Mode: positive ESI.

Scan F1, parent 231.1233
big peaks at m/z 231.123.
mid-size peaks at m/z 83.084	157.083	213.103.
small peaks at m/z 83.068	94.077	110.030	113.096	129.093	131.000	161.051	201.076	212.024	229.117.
Ion formula probably C11H19O5+. This scan alone may not settle the call. Elutes at 2.4 min.

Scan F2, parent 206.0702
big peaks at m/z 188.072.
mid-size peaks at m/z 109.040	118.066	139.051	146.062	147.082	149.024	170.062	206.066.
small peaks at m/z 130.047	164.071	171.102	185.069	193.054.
Fragments with one fitting formula: 171.102 C9H15O3+. No formula scored well. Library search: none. Elutes at 0.9 min.

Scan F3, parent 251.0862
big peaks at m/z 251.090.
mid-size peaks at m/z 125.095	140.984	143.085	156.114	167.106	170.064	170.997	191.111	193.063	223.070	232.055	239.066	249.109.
Fragments with one fitting formula: 143.085 C11H11+. No formula scored well. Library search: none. Elutes at 2.3 min.

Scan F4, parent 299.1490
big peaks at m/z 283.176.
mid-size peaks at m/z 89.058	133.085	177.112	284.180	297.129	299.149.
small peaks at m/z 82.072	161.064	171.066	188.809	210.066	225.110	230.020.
Ion formula probably C15H23O6+. This spectrum alone may not be enough to confirm it. Much of the strong signal is not assigned to this ion. Elutes at 1.4 min.

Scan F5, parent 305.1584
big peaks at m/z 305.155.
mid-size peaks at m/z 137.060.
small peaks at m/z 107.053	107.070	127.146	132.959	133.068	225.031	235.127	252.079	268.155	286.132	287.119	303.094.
Fragments with one fitting formula: 137.060 C8H9O2+, 107.070 C4H11O3+. No formula scored well. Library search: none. Elutes at 1.2 min.

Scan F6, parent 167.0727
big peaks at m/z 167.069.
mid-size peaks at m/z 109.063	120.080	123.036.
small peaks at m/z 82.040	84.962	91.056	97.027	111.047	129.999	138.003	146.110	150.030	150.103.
No formula scored well. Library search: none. Elutes at 0.6 min.

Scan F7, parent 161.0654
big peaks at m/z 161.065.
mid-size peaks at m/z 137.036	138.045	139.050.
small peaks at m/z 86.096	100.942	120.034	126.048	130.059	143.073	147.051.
No formula scored well. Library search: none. Elutes at 1.6 min.

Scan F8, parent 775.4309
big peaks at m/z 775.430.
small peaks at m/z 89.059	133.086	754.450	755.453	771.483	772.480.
Fragments with one fitting formula: 133.086 C6H13O3+, 89.059 C4H9O2+. Often a marker: 133.086 (polyethylene glycol unit), 89.059 (polyethylene glycol unit); isomers are possible. No formula scored well. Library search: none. Elutes at 2.9 min.
